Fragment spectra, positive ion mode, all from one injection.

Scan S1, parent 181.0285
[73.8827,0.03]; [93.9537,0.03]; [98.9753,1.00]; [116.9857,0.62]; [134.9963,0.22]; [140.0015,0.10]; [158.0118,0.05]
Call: Reads as calcium adduct ion (CaC6H9N2O2+). Estimated probability 0.89. Elutes at 2.5 min.

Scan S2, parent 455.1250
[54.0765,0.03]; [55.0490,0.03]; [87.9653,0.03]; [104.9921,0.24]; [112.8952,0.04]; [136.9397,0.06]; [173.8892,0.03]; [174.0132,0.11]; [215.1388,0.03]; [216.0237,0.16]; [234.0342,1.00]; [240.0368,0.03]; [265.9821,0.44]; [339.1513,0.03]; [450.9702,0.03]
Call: Formula candidates: C21H24N2NaO6S+ (score 0.10, explains 62%). Elutes at 2.7 min.

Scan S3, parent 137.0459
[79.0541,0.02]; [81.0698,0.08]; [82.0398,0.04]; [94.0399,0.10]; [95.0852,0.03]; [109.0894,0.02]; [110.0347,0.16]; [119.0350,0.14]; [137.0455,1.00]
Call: Peaks explained: 119.0350 C5H3N4+, 110.0347 C4H4N3O+, 94.0399 C4H4N3+, 82.0398 C3H4N3+. Tentatively Hypoxanthine, Oc1ncnc2nc[nH]c12 (C5H4N4O, [M+H]+). Class: Imidazopyrimidines. Estimated probability 0.68. Elutes at 2.5 min.
Ranked candidates for C5H4N4O [M+H]+: Hypoxanthine, Oc1ncnc2nc[nH]c12: 68%; Allopurinol, Oc1ncnc2n[nH]cc12: 7%; other: 25%

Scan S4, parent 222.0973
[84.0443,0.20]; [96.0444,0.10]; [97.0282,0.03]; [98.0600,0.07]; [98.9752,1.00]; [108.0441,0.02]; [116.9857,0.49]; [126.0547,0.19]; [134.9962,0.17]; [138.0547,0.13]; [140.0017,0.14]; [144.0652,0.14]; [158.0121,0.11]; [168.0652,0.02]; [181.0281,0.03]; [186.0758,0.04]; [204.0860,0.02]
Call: Fragments: 144.0652 C6H10NO3+, 126.0547 C6H8NO2+, 84.0443 C4H6NO+. The ion is C8H16NO6+. Some main peaks are unassigned, so the spectrum may be mixed. Elutes at 2.6 min.

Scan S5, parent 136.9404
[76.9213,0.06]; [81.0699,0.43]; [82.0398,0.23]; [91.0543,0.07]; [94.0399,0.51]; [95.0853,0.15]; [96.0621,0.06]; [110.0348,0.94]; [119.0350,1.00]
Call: No annotation. Elutes at 2.5 min.

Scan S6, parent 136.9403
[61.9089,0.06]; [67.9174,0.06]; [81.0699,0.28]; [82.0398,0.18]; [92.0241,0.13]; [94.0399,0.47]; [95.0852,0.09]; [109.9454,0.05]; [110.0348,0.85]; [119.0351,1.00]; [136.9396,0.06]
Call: No confident match or formula. Elutes at 2.7 min.

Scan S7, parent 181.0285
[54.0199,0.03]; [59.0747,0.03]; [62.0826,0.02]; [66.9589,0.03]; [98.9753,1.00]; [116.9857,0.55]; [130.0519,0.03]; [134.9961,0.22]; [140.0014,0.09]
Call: Likely inorganic or metal-containing ion. Estimated probability 0.80. Elutes at 2.5 min.

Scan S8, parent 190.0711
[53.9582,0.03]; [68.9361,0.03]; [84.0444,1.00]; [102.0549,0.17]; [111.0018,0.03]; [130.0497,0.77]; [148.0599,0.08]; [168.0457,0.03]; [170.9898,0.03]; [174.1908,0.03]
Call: Assigned ions: 148.0599 C5H10NO4+, 130.0497 C5H8NO3+, 102.0549 C4H8NO2+, 84.0444 C4H6NO+. [M+H]+ of C7H11NO5, probably N-acetyl-dl-glutamic acid, CC(=O)NC(CCC(=O)O)C(=O)O. Class: Carboxylic acids and derivatives. Estimated probability 0.75. Elutes at 2.6 min.
Ranked candidates for C7H11NO5 [M+H]+: N-acetyl-dl-glutamic acid, CC(=O)NC(CCC(=O)O)C(=O)O: 75%; other: 25%

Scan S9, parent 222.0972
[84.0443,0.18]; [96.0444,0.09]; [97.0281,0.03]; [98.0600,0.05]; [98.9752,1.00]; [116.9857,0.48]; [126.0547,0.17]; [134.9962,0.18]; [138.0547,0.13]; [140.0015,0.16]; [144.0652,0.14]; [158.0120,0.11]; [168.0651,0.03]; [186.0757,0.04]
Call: Assigned ions: 126.0547 C6H8NO2+, 84.0443 C4H6NO+. The ion is C8H16NO6+. Some main peaks are unassigned, so the spectrum may be mixed. Elutes at 2.5 min.

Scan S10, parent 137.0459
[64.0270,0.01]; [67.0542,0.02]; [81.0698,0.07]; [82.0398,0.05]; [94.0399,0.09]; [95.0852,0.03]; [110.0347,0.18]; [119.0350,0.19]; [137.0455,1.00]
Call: Assigned ions: 119.0350 C5H3N4+, 110.0347 C4H4N3O+, 94.0399 C4H4N3+. Tentatively Hypoxanthine, Oc1ncnc2nc[nH]c12 (C5H4N4O, [M+H]+). Estimated probability 0.68. Elutes at 2.5 min.
Ranked candidates for C5H4N4O [M+H]+: Hypoxanthine, Oc1ncnc2nc[nH]c12: 68%; Allopurinol, Oc1ncnc2n[nH]cc12: 7%; other: 25%

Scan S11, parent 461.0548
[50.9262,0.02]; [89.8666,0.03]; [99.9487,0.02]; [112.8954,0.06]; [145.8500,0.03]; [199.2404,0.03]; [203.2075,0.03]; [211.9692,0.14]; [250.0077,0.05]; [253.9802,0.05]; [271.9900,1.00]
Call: Formula candidates: C16H23ClKN2O7S+ (score 0.13, explains 65%). Elutes at 2.6 min.

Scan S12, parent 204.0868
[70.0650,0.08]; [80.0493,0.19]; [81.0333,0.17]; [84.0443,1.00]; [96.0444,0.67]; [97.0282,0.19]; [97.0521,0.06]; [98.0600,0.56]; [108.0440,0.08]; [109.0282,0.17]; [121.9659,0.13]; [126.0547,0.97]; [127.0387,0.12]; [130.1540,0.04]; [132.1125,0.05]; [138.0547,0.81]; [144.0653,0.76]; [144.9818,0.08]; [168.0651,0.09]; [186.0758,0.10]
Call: Assigned ions: 126.0547 C6H8NO2+, 84.0443 C4H6NO+. [M+H-H2O]+ of C8H15NO6; probably N-acetylglucosamine, CC(=O)NC1C(O)OC(CO)C(O)C1O or a near isomer. Estimated probability 0.76. Elutes at 2.6 min.
Ranked candidates for C8H15NO6 [M+H-H2O]+: N-acetylglucosamine, CC(=O)NC1C(O)OC(CO)C(O)C1O: 45%; N-Acetyl-D-Mannosamine, CC(=O)NC(C=O)C(O)C(O)C(O)CO: 5%; other: 50%

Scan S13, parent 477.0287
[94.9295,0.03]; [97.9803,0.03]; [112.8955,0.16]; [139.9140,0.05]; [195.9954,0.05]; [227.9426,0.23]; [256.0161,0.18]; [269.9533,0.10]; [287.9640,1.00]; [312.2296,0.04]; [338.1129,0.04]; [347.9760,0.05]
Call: Likely inorganic or metal-containing ion. Estimated probability 0.80. Elutes at 2.5 min.

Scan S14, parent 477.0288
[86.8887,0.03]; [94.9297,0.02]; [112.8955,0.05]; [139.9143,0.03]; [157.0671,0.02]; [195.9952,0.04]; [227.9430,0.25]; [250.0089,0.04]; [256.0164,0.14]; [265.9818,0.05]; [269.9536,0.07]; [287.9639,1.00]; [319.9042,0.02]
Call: Likely inorganic or metal-containing ion. Estimated probability 0.80. Elutes at 2.6 min.

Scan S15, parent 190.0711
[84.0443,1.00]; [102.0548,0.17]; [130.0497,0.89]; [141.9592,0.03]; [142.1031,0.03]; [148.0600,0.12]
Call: [M+H]+ of C7H11NO5, probably N-acetyl-dl-glutamic acid, CC(=O)NC(CCC(=O)O)C(=O)O. Estimated probability 0.76. Elutes at 2.5 min.
Ranked candidates for C7H11NO5 [M+H]+: N-acetyl-dl-glutamic acid, CC(=O)NC(CCC(=O)O)C(=O)O: 76%; other: 24%

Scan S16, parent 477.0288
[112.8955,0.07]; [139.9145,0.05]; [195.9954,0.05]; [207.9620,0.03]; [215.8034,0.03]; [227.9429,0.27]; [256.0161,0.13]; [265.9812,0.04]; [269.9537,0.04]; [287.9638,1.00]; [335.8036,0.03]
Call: Likely inorganic or metal-containing ion. Estimated probability 0.80. Elutes at 2.6 min.

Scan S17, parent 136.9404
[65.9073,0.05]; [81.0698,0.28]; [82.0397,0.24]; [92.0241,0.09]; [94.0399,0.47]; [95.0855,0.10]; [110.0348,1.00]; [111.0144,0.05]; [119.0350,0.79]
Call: Unassigned. Elutes at 2.6 min.

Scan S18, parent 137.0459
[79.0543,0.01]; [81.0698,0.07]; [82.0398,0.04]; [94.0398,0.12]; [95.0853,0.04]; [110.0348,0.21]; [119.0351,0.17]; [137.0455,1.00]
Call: Fragment formulas: 119.0351 C5H3N4+, 110.0348 C4H4N3O+, 94.0398 C4H4N3+, 82.0398 C3H4N3+. Tentatively Hypoxanthine, Oc1ncnc2nc[nH]c12 (C5H4N4O, [M+H]+). Class: Imidazopyrimidines. Estimated probability 0.68. Elutes at 2.7 min.
Ranked candidates for C5H4N4O [M+H]+: Hypoxanthine, Oc1ncnc2nc[nH]c12: 68%; Allopurinol, Oc1ncnc2n[nH]cc12: 7%; other: 25%

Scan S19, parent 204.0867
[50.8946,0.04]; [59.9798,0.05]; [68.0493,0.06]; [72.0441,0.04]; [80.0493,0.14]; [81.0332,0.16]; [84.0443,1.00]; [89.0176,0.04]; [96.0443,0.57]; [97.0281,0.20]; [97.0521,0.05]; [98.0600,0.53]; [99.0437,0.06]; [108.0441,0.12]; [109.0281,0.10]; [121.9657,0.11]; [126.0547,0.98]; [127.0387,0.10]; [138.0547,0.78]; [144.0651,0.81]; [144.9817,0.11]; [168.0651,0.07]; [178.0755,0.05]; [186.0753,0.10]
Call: Fragments: 144.0651 C6H10NO3+, 138.0547 C7H8NO2+, 126.0547 C6H8NO2+, 98.0600 C5H8NO+, 96.0443 C5H6NO+, 84.0443 C4H6NO+. [M+H-H2O]+ of C8H15NO6; probably N-acetylglucosamine, CC(=O)NC1C(O)OC(CO)C(O)C1O or a near isomer. Estimated probability 0.76. Elutes at 2.5 min.
Ranked candidates for C8H15NO6 [M+H-H2O]+: N-acetylglucosamine, CC(=O)NC1C(O)OC(CO)C(O)C1O: 44%; N-Acetyl-D-Mannosamine, CC(=O)NC(C=O)C(O)C(O)C(O)CO: 5%; other: 51%

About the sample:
Mass spectrometer: Thermo Fusion
Run details: method: positive ion mode; run type: standard; material: metabolite standards
Title: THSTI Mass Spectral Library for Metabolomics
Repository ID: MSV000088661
